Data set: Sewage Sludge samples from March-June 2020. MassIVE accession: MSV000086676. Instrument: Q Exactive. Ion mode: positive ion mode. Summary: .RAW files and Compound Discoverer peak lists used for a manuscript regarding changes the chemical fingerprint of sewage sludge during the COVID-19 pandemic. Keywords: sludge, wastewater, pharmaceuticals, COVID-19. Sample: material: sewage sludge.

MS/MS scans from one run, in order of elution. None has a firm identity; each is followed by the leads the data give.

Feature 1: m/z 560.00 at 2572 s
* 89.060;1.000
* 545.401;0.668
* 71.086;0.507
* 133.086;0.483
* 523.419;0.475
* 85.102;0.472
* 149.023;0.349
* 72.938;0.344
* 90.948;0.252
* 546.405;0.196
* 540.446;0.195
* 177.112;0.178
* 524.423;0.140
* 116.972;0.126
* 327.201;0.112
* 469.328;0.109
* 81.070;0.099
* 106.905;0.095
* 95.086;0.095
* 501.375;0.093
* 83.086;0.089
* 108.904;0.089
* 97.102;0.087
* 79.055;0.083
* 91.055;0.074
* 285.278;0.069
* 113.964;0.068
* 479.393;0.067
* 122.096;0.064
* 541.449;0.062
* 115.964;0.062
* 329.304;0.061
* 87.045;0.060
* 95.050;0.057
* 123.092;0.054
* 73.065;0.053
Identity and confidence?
Fragments with one fitting formula: 123.092 C7H11N2+, 122.096 C8H12N+, 97.102 C7H13+, 95.086 C7H11+, 95.050 C6H7O+, 91.055 C7H7+, 89.060 C4H9O2+, 87.045 C4H7O2+, 85.102 C6H13+, 83.086 C6H11+, 81.070 C6H9+, 79.055 C6H7+, 73.065 C4H9O+, 71.086 C5H11+.

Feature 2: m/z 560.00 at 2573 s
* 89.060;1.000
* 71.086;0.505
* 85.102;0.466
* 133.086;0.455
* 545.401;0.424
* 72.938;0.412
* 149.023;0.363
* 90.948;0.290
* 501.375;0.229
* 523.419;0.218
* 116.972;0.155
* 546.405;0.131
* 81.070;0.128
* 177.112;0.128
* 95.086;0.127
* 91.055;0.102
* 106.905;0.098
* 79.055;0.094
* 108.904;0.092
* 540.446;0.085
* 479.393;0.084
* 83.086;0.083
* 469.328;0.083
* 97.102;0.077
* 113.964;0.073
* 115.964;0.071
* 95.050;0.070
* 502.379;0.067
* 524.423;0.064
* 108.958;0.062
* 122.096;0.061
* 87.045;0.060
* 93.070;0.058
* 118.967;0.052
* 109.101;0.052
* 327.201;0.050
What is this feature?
Fragments with one fitting formula: 122.096 C8H12N+, 109.101 C8H13+, 97.102 C7H13+, 95.086 C7H11+, 95.050 C6H7O+, 93.070 C7H9+, 91.055 C7H7+, 89.060 C4H9O2+, 87.045 C4H7O2+, 85.102 C6H13+, 83.086 C6H11+, 81.070 C6H9+, 79.055 C6H7+, 71.086 C5H11+.

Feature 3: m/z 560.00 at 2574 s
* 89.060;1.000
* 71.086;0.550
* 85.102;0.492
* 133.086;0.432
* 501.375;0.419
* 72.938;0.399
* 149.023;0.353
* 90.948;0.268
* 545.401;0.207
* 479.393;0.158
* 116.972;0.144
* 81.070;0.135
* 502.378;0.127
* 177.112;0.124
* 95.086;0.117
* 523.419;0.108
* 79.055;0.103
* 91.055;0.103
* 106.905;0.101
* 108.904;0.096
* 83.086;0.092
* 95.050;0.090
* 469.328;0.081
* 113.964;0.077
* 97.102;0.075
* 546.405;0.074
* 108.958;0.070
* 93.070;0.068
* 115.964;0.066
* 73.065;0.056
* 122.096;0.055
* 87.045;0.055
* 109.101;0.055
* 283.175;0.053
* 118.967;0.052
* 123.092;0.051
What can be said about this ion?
Fragments with one fitting formula: 123.092 C7H11N2+, 122.096 C8H12N+, 109.101 C8H13+, 97.102 C7H13+, 95.086 C7H11+, 95.050 C6H7O+, 93.070 C7H9+, 91.055 C7H7+, 89.060 C4H9O2+, 87.045 C4H7O2+, 85.102 C6H13+, 83.086 C6H11+, 81.070 C6H9+, 79.055 C6H7+, 73.065 C4H9O+, 71.086 C5H11+.

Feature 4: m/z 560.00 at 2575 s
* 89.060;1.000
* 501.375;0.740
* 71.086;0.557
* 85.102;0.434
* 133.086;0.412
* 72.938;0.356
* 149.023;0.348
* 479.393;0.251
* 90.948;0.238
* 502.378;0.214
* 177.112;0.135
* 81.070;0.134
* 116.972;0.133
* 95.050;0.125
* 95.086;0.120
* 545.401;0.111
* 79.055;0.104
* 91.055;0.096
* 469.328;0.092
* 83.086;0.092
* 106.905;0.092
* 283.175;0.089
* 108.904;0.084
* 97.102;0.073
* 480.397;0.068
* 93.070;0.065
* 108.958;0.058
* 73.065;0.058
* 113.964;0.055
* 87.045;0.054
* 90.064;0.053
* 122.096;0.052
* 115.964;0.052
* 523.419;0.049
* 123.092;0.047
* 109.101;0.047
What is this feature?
Fragments with one fitting formula: 122.096 C8H12N+, 97.102 C7H13+, 95.086 C7H11+, 95.050 C6H7O+, 93.070 C7H9+, 91.055 C7H7+, 89.060 C4H9O2+, 87.045 C4H7O2+, 85.102 C6H13+, 83.086 C6H11+, 81.070 C6H9+, 79.055 C6H7+, 73.065 C4H9O+, 71.086 C5H11+.

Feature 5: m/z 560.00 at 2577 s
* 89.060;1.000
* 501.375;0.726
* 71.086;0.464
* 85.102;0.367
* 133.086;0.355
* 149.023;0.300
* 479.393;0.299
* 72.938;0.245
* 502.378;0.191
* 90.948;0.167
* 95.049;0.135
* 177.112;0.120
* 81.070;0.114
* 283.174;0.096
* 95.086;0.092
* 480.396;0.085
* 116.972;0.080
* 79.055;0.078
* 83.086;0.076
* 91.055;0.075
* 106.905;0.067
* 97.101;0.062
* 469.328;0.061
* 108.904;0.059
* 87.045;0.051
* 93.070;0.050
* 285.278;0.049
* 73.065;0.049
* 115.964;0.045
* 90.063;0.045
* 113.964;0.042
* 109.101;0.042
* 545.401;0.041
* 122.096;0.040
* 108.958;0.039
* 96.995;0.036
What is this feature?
Fragments with one fitting formula: 97.101 C7H13+, 95.086 C7H11+, 95.049 C6H7O+, 93.070 C7H9+, 91.055 C7H7+, 89.060 C4H9O2+, 87.045 C4H7O2+, 85.102 C6H13+, 83.086 C6H11+, 81.070 C6H9+, 79.055 C6H7+, 71.086 C5H11+.

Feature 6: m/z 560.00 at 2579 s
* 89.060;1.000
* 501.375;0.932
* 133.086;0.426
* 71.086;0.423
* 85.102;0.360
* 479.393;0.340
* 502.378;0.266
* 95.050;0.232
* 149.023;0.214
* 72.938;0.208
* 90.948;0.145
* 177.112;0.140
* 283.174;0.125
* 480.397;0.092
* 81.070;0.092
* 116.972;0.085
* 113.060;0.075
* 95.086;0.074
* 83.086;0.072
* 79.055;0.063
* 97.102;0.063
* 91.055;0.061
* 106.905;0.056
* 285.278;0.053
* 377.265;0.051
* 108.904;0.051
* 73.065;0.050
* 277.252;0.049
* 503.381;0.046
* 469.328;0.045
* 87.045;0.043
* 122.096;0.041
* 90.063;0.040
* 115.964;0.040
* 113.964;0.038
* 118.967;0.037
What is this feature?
Fragments with one fitting formula: 113.060 C6H9O2+, 97.102 C7H13+, 95.086 C7H11+, 95.050 C6H7O+, 91.055 C7H7+, 89.060 C4H9O2+, 85.102 C6H13+, 83.086 C6H11+, 81.070 C6H9+, 79.055 C6H7+, 73.065 C4H9O+, 71.086 C5H11+.

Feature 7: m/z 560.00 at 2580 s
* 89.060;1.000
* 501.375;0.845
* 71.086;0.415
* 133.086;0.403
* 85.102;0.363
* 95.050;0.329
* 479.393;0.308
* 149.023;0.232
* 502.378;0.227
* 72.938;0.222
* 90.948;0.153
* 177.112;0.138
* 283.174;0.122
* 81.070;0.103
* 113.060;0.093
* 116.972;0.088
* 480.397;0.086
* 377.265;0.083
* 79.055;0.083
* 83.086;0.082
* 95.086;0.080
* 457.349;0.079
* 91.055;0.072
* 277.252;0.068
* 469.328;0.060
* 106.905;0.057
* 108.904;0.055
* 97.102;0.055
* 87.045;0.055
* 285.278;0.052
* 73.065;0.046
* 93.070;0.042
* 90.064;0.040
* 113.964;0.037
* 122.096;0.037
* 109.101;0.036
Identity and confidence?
Fragments with one fitting formula: 113.060 C6H9O2+, 97.102 C7H13+, 95.086 C7H11+, 95.050 C6H7O+, 91.055 C7H7+, 89.060 C4H9O2+, 87.045 C4H7O2+, 85.102 C6H13+, 83.086 C6H11+, 81.070 C6H9+, 79.055 C6H7+, 71.086 C5H11+.

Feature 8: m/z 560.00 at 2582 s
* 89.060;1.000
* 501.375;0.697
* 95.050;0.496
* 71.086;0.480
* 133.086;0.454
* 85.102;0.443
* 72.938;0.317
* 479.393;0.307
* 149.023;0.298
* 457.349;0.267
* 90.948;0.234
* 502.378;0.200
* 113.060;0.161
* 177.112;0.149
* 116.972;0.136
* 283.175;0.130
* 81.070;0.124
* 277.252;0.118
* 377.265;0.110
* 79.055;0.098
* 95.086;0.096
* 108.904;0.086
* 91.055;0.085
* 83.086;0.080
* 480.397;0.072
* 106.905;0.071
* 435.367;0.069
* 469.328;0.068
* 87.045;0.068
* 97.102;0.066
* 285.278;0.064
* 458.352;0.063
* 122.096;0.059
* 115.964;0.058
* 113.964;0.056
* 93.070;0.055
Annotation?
Fragments with one fitting formula: 122.096 C8H12N+, 113.060 C6H9O2+, 97.102 C7H13+, 95.086 C7H11+, 95.050 C6H7O+, 93.070 C7H9+, 91.055 C7H7+, 89.060 C4H9O2+, 87.045 C4H7O2+, 85.102 C6H13+, 83.086 C6H11+, 81.070 C6H9+, 79.055 C6H7+, 71.086 C5H11+.

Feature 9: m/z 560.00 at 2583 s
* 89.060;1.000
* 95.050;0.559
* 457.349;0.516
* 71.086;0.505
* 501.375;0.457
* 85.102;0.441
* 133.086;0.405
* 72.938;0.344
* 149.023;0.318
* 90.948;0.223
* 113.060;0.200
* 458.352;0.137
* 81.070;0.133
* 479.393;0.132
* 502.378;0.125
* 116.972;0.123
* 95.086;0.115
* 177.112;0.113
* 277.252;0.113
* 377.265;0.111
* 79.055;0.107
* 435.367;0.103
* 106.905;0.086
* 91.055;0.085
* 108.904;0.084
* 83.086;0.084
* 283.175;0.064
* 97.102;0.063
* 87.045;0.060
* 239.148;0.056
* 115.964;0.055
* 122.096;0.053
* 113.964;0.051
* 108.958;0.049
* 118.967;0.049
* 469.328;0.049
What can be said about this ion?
Fragments with one fitting formula: 122.096 C8H12N+, 113.060 C6H9O2+, 97.102 C7H13+, 95.086 C7H11+, 95.050 C6H7O+, 91.055 C7H7+, 89.060 C4H9O2+, 87.045 C4H7O2+, 85.102 C6H13+, 83.086 C6H11+, 81.070 C6H9+, 79.055 C6H7+, 71.086 C5H11+.

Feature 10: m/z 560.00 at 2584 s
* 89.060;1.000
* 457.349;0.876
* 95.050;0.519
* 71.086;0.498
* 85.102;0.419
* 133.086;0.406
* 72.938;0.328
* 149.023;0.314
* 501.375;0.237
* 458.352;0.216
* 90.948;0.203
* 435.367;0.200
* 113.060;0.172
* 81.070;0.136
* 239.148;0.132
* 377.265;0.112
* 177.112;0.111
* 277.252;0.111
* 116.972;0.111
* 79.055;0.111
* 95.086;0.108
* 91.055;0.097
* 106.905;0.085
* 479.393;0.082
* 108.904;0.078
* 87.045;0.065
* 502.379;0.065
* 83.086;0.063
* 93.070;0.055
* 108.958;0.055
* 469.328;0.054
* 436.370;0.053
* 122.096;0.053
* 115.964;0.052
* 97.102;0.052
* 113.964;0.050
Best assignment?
Fragments with one fitting formula: 122.096 C8H12N+, 113.060 C6H9O2+, 97.102 C7H13+, 95.086 C7H11+, 95.050 C6H7O+, 93.070 C7H9+, 91.055 C7H7+, 89.060 C4H9O2+, 87.045 C4H7O2+, 85.102 C6H13+, 83.086 C6H11+, 81.070 C6H9+, 79.055 C6H7+, 71.086 C5H11+.

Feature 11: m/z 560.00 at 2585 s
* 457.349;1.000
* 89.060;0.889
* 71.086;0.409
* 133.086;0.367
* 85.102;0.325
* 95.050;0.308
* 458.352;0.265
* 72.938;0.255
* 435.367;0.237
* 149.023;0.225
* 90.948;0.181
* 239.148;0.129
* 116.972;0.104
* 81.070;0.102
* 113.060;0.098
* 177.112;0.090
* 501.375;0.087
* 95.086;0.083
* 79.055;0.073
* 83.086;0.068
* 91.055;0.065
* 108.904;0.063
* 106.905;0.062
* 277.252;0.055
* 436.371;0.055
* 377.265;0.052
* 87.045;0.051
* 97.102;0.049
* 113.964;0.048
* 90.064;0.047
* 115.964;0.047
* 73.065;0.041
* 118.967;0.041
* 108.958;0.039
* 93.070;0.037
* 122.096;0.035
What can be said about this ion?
Fragments with one fitting formula: 113.060 C6H9O2+, 95.086 C7H11+, 95.050 C6H7O+, 91.055 C7H7+, 89.060 C4H9O2+, 87.045 C4H7O2+, 85.102 C6H13+, 83.086 C6H11+, 81.070 C6H9+, 79.055 C6H7+, 71.086 C5H11+.

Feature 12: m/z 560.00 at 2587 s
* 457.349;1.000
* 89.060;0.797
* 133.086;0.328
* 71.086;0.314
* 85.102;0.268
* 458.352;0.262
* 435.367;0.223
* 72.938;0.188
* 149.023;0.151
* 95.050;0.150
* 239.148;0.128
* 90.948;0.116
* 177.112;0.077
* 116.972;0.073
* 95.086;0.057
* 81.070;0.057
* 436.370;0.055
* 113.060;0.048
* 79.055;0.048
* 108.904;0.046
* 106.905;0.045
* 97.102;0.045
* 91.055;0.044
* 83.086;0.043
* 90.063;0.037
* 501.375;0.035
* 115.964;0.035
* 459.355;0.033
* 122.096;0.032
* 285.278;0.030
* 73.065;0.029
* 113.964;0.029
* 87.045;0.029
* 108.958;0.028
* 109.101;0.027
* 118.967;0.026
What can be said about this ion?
Fragments with one fitting formula: 95.086 C7H11+, 95.050 C6H7O+, 89.060 C4H9O2+, 85.102 C6H13+, 81.070 C6H9+, 71.086 C5H11+.

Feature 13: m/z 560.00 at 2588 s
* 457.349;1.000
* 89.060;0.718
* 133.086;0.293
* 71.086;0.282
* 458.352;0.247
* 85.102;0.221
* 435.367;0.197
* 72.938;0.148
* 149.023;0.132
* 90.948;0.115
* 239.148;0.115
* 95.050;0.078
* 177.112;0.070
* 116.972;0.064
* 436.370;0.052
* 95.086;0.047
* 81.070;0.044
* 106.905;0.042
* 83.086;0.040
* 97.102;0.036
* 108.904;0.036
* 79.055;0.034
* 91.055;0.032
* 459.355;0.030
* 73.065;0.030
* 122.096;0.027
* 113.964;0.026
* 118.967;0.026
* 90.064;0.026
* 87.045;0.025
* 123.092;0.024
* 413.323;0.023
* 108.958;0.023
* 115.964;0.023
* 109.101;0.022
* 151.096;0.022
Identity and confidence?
Fragments with one fitting formula: 95.050 C6H7O+, 89.060 C4H9O2+, 85.102 C6H13+, 71.086 C5H11+.

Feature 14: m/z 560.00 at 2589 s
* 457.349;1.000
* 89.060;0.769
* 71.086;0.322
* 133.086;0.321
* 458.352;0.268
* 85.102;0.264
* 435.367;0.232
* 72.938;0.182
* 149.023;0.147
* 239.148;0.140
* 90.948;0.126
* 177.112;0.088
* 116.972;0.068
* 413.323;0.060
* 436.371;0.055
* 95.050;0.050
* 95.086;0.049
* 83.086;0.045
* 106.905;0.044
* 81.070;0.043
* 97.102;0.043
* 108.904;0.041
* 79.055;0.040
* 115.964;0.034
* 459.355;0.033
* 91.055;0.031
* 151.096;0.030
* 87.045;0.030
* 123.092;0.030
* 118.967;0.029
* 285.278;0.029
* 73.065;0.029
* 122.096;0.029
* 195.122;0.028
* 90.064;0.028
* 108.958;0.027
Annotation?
Fragments with one fitting formula: 89.060 C4H9O2+, 85.102 C6H13+, 71.086 C5H11+.

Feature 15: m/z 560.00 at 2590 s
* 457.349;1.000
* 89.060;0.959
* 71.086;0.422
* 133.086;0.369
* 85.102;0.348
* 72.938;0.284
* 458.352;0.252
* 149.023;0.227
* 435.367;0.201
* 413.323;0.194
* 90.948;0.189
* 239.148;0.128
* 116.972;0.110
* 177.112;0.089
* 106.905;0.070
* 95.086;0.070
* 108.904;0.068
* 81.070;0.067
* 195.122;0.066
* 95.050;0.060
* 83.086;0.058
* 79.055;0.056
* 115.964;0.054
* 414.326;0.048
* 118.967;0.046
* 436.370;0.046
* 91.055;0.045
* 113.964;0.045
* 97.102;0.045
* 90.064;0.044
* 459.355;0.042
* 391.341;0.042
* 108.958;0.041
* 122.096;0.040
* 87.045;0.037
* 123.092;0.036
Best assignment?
Fragments with one fitting formula: 95.086 C7H11+, 95.050 C6H7O+, 89.060 C4H9O2+, 85.102 C6H13+, 83.086 C6H11+, 81.070 C6H9+, 79.055 C6H7+, 71.086 C5H11+.

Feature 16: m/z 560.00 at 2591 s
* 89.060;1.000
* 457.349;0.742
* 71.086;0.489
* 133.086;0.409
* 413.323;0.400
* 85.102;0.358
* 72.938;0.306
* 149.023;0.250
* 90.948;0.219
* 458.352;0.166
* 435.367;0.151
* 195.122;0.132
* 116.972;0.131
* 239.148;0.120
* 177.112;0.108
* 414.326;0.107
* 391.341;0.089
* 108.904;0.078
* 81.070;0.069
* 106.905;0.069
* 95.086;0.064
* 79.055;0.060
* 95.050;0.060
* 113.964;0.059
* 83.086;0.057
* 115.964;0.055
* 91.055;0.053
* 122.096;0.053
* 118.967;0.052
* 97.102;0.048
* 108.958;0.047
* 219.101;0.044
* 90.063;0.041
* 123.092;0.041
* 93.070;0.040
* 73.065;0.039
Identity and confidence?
Fragments with one fitting formula: 122.096 C8H12N+, 95.086 C7H11+, 95.050 C6H7O+, 91.055 C7H7+, 89.060 C4H9O2+, 85.102 C6H13+, 83.086 C6H11+, 81.070 C6H9+, 79.055 C6H7+, 71.086 C5H11+.
